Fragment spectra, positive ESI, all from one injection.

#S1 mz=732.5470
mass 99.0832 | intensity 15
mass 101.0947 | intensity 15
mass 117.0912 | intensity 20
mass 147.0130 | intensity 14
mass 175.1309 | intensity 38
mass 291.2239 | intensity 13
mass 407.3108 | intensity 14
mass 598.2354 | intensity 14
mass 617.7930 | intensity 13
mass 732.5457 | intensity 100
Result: Best ion formula, uncertain: C36H78NO13+. A better scan would help confirm this. tR 5.4 min.

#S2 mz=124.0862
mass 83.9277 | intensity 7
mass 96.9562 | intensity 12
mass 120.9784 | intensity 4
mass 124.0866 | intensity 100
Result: Best ion formula, uncertain: C6H10N3+. A better scan would help confirm this. tR 5.4 min.

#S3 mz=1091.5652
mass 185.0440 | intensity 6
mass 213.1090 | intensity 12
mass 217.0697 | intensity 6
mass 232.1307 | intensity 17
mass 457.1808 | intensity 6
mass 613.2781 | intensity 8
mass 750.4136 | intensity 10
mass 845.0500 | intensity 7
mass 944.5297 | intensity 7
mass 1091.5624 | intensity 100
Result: Likely formula C51H88O23 ([M+Na]+, ion C51H88NaO23+). Another ion of the same compound would help confirm this. Estimated probability 0.90. tR 6.3 min.
Peak formulas, by exact mass: 185.0440 C8H9O5+; 213.1090 C9H18NaO4+; 1091.5624 C51H88NaO23+ (precursor)

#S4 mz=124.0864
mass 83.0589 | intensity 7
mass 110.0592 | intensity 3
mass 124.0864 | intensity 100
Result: Composition C6H10N3+; not identified further. A better scan would help confirm this. tR 5.8 min.

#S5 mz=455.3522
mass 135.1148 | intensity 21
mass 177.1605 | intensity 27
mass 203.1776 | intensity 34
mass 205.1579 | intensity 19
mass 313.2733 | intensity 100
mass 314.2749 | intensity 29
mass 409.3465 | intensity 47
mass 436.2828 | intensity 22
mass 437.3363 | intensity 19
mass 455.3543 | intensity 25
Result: Composition C30H47O3+; not identified further. tR 5.9 min.

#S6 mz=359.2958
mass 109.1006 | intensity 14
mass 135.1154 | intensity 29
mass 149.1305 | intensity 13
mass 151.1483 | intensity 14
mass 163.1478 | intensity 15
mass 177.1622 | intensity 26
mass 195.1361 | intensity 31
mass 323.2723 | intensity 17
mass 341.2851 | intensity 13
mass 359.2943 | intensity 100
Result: Composition C24H39O2+; not identified further. tR 6.2 min.

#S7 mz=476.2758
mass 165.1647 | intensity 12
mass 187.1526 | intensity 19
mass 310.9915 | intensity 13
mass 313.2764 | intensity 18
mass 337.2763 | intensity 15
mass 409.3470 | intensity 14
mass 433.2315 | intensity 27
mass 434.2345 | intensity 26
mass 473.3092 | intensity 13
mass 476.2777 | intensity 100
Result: Tentatively the lipid LPE 16:0 (C21H44NO7P, [M+Na]+). tR 6.1 min.

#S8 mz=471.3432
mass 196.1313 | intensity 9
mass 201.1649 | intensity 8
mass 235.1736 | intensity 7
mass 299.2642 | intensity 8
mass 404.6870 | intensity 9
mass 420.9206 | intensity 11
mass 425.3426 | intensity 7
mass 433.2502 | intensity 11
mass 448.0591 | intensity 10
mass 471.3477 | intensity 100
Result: Composition C30H47O4+; not identified further. A better scan would help confirm this. tR 5.9 min.

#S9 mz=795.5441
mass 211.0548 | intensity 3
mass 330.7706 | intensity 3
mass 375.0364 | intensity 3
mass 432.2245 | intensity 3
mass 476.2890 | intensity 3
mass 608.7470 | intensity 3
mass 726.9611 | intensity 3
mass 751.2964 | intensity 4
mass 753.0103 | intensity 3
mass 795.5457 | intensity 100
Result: Best ion formula, uncertain: C39H80NaO14+. Another ion of the same compound would help confirm this. tR 5.6 min.

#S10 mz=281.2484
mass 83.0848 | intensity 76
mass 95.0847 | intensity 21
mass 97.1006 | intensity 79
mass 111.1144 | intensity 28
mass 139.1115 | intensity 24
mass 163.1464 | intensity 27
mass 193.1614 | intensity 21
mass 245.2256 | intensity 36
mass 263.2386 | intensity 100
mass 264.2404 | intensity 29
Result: Likely formula C18H32O2 ([M+H]+, ion C18H33O2+). Estimated probability 0.81. tR 6.0 min.
Peak formulas, by exact mass: 83.0848 C6H11+; 95.0847 C7H11+; 97.1006 C7H13+; 139.1115 C9H15O+; 245.2256 C18H29+; 263.2386 C18H31O+

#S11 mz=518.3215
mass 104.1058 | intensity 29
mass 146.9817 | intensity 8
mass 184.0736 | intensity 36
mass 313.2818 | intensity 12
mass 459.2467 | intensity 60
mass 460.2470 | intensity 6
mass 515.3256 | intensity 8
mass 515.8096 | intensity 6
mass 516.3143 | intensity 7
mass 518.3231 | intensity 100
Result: Probably LPC 16:0, C24H50NO7P, as [M+Na]+. Estimated probability 0.74. tR 6.2 min.
Peak formulas, by exact mass: 104.1058 C5H14NO+; 146.9817 C2H5NaO4P+; 459.2467 C21H41NaO7P+; 460.2470 C20H40NNaO7P+; 518.3231 C24H50NNaO7P+ (precursor)

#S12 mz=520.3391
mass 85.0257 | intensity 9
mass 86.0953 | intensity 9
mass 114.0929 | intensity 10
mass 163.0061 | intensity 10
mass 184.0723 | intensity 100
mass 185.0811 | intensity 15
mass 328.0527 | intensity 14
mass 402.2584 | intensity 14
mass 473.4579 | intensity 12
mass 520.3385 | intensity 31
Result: Tentatively the lipid LPC 18:2 (C26H50NO7P, [M+H]+). Estimated probability 0.56. tR 5.7 min.
Peak formulas, by exact mass: 86.0953 C5H12N+; 184.0723 C5H15NO4P+; 185.0811 C9H13O4+

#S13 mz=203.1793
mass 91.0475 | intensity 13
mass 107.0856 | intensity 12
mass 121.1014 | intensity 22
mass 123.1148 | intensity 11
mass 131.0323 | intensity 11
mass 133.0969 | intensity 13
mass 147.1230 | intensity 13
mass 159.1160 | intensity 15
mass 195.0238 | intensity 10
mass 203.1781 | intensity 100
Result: Best ion formula, uncertain: C15H23+. tR 6.1 min.

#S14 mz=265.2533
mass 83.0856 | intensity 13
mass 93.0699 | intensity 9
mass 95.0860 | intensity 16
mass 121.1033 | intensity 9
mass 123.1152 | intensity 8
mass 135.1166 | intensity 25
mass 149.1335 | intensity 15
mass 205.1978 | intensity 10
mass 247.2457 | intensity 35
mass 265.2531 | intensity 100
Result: Composition C18H33O+; not identified further. A better scan would help confirm this. Estimated probability 0.98. tR 6.3 min.
Peak formulas, by exact mass: 83.0856 C6H11+; 93.0699 C7H9+; 95.0860 C7H11+; 135.1166 C10H15+; 149.1335 C11H17+; 265.2531 C18H33O+ (precursor)

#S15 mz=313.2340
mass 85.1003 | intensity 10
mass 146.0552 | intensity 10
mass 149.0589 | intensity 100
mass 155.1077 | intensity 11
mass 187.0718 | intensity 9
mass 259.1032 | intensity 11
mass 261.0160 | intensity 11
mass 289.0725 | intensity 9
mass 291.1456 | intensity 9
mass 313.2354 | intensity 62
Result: Low-mass fragments fit 85.1003 C6H13+. tR 5.6 min.

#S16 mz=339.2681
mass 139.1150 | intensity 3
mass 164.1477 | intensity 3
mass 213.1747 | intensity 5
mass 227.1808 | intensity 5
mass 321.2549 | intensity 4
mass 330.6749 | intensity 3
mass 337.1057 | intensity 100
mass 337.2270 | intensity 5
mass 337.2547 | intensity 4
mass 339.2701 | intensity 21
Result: Best ion formula, uncertain: C24H35O+. A better scan would help confirm this. Some main peaks are unassigned, so the spectrum may be mixed. tR 5.3 min.

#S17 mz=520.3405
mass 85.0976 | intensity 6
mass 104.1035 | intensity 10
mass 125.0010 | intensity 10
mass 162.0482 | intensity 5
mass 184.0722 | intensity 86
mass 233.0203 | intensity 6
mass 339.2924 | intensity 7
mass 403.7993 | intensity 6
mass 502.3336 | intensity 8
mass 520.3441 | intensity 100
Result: Tentatively the lipid LPC 18:2 (C26H50NO7P, [M+H]+). Estimated probability 0.58. tR 5.8 min.
Peak formulas, by exact mass: 125.0010 C2H6O4P+; 184.0722 C5H15NO4P+; 233.0203 C8H10O6P+; 502.3336 C26H49NO6P+; 520.3441 C26H51NO7P+ (precursor)

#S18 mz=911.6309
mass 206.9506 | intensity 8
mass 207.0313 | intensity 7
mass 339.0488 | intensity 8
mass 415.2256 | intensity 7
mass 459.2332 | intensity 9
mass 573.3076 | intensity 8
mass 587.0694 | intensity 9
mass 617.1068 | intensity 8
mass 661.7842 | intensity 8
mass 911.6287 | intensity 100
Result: Best ion formula, uncertain: C45H92NaO16+. Another ion of the same compound would help confirm this. tR 6.2 min.

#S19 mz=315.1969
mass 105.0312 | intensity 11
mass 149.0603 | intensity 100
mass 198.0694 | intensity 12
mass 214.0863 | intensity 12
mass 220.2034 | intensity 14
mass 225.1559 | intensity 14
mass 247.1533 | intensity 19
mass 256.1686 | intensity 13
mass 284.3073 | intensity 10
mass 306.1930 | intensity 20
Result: Best ion formula, uncertain: C20H27O3+. tR 6.0 min.

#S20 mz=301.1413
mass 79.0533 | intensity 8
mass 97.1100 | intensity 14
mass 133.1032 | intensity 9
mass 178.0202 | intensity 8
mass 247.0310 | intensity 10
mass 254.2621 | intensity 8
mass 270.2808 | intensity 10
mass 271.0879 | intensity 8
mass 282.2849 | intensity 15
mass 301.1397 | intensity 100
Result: Best ion formula, uncertain: C16H22NaO4+. A better scan would help confirm this. tR 6.1 min.

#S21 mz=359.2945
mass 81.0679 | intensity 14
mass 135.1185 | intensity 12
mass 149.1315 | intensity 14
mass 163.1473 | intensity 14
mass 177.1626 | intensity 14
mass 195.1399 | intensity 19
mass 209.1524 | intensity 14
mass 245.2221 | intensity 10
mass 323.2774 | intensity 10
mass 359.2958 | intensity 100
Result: Composition C24H39O2+; not identified further. tR 6.1 min.

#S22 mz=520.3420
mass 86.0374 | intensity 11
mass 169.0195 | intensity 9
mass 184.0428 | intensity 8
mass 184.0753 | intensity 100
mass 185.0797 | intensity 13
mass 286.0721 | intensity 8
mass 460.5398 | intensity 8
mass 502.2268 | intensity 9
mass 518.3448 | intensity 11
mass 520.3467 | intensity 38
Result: Probably LPC 18:2, C26H50NO7P, as [M+H]+. Estimated probability 0.74. tR 5.7 min.
Peak formulas, by exact mass: 184.0753 C12H10NO+

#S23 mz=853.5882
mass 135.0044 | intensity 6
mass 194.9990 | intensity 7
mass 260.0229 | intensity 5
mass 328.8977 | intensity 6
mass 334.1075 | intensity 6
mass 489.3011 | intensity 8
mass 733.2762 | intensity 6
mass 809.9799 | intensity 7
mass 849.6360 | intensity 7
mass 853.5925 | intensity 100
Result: Best ion formula, uncertain: C42H86NaO15+. Another ion of the same compound would help confirm this. tR 5.9 min.

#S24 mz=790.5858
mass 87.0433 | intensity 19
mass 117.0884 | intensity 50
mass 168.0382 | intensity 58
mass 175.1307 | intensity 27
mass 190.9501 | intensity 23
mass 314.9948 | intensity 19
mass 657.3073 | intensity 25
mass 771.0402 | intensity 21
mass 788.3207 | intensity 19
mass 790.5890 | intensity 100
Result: Best ion formula, uncertain: C39H84NO14+. Another ion of the same compound would help confirm this. Some main peaks are unassigned, so the spectrum may be mixed. tR 5.7 min.

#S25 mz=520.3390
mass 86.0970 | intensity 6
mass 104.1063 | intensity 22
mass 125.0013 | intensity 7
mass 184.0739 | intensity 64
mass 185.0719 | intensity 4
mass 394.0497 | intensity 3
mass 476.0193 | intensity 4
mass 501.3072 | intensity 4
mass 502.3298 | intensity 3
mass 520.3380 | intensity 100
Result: Tentatively the lipid LPC 18:2 (C26H50NO7P, [M+H]+). Estimated probability 0.62. tR 5.8 min.
Peak formulas, by exact mass: 86.0970 C5H12N+; 104.1063 C5H14NO+; 184.0739 C5H15NO4P+; 502.3298 C26H49NO6P+; 520.3380 C26H51NO7P+ (precursor)

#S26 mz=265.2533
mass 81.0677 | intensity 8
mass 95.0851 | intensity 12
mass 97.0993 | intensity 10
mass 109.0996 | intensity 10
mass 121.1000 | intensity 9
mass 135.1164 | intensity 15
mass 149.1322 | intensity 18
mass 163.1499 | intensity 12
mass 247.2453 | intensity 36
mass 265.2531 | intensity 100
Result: Composition C18H33O+; not identified further. A better scan would help confirm this. tR 6.3 min.

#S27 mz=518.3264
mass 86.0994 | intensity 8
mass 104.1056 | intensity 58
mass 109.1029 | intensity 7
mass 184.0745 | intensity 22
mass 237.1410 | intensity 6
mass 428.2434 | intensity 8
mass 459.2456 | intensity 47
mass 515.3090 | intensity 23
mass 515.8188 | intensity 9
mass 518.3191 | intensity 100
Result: Composition C24H50NNaO7P+; not identified further. Another ion of the same compound would help confirm this. tR 6.2 min.

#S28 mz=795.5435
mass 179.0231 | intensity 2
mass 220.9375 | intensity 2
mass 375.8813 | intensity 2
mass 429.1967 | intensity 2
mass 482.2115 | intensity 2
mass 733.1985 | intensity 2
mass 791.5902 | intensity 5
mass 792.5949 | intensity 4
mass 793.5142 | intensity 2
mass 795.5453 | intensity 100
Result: Best ion formula, uncertain: C39H80NaO14+. Another ion of the same compound would help confirm this. tR 5.7 min.

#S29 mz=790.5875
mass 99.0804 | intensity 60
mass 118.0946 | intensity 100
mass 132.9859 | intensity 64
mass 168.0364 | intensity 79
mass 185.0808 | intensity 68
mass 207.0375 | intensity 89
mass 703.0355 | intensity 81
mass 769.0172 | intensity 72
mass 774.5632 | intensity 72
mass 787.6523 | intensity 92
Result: Best ion formula, uncertain: C39H84NO14+. Another ion of the same compound would help confirm this. Some main peaks are unassigned, so the spectrum may be mixed. tR 5.7 min.

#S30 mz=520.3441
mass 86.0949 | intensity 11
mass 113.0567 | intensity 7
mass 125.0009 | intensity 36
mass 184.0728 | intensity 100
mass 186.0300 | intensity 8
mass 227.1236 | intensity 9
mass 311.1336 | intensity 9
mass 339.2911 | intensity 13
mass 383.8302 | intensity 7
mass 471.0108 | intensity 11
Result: Likely formula C26H50NO7P ([M+H]+, ion C26H51NO7P+). A better scan would help confirm this. Estimated probability 0.91. tR 5.7 min.
Peak formulas, by exact mass: 125.0009 C2H6O4P+; 184.0728 C5H15NO4P+; 339.2911 C21H39O3+

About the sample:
Source: Homo sapiens
Acquired on: impact
Preparation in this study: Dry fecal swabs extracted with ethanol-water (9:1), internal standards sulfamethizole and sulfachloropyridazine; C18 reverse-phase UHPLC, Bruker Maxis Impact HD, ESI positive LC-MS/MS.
Extract: ethanol-water (9:1)
Time: day 18
Method: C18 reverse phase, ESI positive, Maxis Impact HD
Material: feces
Clinical group: healthy
Dataset: Malawi Legume Study
Tags: Stool, metabolomics
MassIVE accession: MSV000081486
